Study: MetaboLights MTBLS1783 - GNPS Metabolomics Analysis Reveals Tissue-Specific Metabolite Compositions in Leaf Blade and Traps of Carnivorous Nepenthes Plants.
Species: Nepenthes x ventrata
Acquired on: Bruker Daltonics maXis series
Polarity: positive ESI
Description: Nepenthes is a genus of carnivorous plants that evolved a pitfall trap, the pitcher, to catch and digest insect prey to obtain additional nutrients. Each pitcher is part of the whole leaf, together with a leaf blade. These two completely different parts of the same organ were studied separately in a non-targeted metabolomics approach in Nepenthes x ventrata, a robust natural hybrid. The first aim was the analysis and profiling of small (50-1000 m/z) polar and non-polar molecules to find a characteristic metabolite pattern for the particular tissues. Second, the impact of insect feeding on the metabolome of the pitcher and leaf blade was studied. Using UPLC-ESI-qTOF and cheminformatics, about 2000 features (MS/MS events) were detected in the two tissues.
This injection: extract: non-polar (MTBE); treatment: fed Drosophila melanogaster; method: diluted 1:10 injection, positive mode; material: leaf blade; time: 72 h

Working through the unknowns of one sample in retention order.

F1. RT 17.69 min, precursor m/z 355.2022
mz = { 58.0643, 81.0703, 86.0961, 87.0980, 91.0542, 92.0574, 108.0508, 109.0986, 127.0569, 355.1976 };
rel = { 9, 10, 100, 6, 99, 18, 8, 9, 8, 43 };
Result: Low-mass fragments fit 91.0542 C7H7+, 86.0961 C5H12N+, 81.0703 C6H9+, 58.0643 C3H8N+. Commonly read as 91.0542 (benzyl or tropylium), 86.0961 (leucine or isoleucine immonium), though other structures fit. Candidate ion formulas, none certain: C21H27N2O3+ (64% of fragment height). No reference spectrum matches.

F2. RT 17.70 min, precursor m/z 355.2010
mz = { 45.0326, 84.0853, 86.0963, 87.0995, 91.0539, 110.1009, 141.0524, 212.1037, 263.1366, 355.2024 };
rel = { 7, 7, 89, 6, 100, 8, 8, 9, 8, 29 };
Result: Low-mass fragments fit 91.0539 C7H7+, 86.0963 C5H12N+, 45.0326 C2H5O+. Commonly read as 91.0539 (benzyl or tropylium), 86.0963 (leucine or isoleucine immonium), though other structures fit. No confident formula. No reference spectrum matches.

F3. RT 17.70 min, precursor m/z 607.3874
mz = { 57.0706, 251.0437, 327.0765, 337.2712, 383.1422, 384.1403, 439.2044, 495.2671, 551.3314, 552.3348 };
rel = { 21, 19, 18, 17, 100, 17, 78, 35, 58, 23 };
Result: Tentatively (2-tert-butylphenyl) bis(2,4-ditert-butylphenyl) phosphate, CC(C)(C)c1ccc(OP(=O)(Oc2ccccc2C(C)(C)C)Oc2ccc(C(C)(C)C)cc2C(C)(C)C)c(C(C)(C)C)c1 (C38H55O4P, [M+H]+). Estimated probability 0.68.
Candidates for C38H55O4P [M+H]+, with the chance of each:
  (2-tert-butylphenyl) bis(2,4-ditert-butylphenyl) phosphate, CC(C)(C)c1ccc(OP(=O)(Oc2ccccc2C(C)(C)C)Oc2ccc(C(C)(C)C)cc2C(C)(C)C)c(C(C)(C)C)c1: 68%
  none of these: 32%
